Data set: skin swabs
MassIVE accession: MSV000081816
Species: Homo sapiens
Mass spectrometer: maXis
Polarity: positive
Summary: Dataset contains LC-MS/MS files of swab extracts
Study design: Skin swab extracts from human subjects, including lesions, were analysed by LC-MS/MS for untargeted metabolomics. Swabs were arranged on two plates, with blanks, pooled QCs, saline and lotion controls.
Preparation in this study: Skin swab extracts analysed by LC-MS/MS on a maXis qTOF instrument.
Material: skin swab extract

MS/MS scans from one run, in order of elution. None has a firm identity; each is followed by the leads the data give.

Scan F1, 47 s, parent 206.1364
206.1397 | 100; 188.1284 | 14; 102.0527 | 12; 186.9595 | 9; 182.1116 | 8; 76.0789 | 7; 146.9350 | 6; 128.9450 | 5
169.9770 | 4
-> [M+H]+ of C9H19NO4; best candidate, uncertain: Dexpanthenol, CC(C)(CO)C(O)C(=O)NCCCO.

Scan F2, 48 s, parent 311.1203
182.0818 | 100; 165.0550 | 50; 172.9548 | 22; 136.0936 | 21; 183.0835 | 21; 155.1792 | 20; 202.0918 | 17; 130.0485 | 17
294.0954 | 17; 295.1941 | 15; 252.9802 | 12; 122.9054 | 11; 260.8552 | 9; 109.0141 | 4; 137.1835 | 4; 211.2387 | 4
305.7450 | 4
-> Mass differences fit NH3 to 294.0954.

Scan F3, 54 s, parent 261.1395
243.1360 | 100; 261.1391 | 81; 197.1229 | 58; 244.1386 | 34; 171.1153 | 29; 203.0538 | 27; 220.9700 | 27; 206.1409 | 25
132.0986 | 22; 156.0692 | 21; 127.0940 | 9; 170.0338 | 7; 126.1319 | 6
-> Mass differences fit CH2O2 + H2O to 197.1229, C5H7NO3 to 132.0986.

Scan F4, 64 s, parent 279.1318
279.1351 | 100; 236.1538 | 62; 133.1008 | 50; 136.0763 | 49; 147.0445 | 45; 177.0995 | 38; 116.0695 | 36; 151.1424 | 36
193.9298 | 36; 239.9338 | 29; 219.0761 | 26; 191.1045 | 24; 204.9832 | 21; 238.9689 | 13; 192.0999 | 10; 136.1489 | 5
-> Ion formula probably C14H19N2O4+. A better scan would help confirm this. Confidence 0.65.
Peaks:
116.0695 C5H10NO2+
133.1008 C10H13+
136.0763 C8H10NO+
147.0445 C9H7O2+
192.0999 C11H14NO2+
219.0761 C11H11N2O3+
279.1351 precursor

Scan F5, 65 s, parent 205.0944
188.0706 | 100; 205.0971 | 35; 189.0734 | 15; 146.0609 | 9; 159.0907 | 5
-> Likely formula C11H12N2O2 ([M+H]+, ion C11H13N2O2+). Confidence 0.82.
Peaks:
146.0609 C9H8NO+
159.0907 C10H11N2+
188.0706 C11H10NO2+
205.0971 precursor
Structure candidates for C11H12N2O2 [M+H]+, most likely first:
2-(1H-indol-3-ylmethylamino)acetic acid, O=C(O)CNCc1c[nH]c2ccccc12 13%
Tryptophan, NC(Cc1c[nH]c2ccccc12)C(=O)O 5%
none of these 82%

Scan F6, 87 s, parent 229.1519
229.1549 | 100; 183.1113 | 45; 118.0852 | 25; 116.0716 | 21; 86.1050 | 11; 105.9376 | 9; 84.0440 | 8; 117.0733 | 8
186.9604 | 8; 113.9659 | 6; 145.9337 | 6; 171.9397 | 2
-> Likely formula C11H20N2O3 ([M+H]+, ion C11H21N2O3+). A better scan would help confirm this. Confidence 0.76.
Peaks:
84.0440 C4H6NO+
116.0716 C5H10NO2+
118.0852 C5H12NO2+
183.1113 C9H15N2O2+
229.1549 precursor

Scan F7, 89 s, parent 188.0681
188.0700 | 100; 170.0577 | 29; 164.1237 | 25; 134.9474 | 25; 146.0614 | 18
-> Ion formula probably C9H11NNaO2+.

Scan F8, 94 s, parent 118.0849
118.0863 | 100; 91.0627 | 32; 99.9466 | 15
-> Ion formula probably C5H12NO2+. A better scan would help confirm this. Confidence 0.78.

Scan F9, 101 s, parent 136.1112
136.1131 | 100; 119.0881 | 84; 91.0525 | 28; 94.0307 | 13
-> The ion is C9H14N+.

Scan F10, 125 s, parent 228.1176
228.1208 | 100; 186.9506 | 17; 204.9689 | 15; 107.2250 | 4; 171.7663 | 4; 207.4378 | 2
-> Ion formula probably C9H19NNaO4+. Another ion of the same compound would help confirm this.

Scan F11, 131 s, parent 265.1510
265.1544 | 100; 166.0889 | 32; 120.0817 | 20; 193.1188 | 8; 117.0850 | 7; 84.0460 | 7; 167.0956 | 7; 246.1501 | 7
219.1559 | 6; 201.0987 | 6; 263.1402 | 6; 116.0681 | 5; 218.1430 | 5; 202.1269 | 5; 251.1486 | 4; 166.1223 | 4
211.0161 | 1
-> Ion formula probably C14H21N2O3+. A better scan would help confirm this.

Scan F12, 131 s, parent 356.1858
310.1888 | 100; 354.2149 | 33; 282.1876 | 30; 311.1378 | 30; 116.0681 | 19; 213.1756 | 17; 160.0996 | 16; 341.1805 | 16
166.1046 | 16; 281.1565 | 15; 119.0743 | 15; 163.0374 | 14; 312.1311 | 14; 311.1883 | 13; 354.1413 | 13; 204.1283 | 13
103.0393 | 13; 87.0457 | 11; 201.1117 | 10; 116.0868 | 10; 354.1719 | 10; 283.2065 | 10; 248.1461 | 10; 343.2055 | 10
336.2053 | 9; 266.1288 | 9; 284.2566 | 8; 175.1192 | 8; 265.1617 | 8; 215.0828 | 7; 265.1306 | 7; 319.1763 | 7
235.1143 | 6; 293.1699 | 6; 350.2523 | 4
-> Mass differences fit C2H2O3 to 282.1876, C2H5NO2 to 281.1565. Low-mass fragments fit 87.0457 C4H7O2+.

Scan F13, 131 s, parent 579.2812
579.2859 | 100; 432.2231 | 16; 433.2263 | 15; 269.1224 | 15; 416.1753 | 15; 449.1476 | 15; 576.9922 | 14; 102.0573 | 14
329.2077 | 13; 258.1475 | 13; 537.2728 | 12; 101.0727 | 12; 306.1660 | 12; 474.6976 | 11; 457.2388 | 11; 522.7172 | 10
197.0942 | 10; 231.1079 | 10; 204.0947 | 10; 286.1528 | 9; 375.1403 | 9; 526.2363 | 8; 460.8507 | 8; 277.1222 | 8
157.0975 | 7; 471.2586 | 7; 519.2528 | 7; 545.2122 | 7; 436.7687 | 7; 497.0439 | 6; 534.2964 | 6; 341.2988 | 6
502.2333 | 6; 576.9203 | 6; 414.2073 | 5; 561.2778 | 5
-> Mass differences fit C2H2O to 537.2728, C6H10O4 to 433.2263. Low-mass fragments fit 101.0727 C4H9N2O+.

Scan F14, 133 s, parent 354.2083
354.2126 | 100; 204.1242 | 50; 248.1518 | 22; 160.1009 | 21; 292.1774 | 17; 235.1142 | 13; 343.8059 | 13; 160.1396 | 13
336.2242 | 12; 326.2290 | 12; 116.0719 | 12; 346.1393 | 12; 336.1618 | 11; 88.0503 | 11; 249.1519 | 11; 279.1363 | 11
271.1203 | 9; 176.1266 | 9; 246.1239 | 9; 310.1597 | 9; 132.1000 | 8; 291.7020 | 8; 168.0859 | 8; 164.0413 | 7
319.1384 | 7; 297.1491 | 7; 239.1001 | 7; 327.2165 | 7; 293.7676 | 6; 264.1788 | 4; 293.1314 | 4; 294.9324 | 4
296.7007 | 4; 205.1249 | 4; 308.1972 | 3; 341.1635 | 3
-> Ion formula probably C15H32NO8+. A better scan would help confirm this.

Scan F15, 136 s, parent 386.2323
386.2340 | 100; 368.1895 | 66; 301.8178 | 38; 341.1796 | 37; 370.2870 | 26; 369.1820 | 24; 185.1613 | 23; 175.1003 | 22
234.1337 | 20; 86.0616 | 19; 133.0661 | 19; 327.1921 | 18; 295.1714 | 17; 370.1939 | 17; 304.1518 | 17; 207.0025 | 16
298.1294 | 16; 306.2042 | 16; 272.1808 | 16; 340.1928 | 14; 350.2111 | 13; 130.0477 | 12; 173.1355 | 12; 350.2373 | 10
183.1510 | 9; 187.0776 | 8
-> Mass differences fit 2 H2O to 350.2111, C2H6O to 340.1928, C3H9NO2 to 295.1714, C8H13NO5 to 183.1510. Low-mass fragments fit 86.0616 C4H8NO+.
